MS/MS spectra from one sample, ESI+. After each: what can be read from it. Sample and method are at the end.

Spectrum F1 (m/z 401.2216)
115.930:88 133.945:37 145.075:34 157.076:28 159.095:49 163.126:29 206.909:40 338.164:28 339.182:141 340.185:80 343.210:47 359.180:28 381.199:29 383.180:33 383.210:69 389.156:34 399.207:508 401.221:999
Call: Precursor loses H2O to 383.210. By mass alone: 157.076 C10H9N2+. RT = 224 s

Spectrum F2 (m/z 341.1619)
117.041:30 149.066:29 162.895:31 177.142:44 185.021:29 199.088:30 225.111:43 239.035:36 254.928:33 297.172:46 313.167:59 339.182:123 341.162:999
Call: Precursor loses CO to 313.167, CO2 to 297.172. RT = 95 s

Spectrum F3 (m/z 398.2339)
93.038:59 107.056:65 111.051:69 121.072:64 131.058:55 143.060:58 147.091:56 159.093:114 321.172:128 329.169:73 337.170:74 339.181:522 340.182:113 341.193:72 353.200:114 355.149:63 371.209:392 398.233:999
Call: By mass alone: 147.091 C9H11N2+, 143.060 C9H7N2+. RT = 245 s

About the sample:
Organism: Lobophytum sp.
Acquired on: maXis
Material: soft coral extract
Data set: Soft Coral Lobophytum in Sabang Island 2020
Tags: Soft Coral, Diterpene, Cembranoids
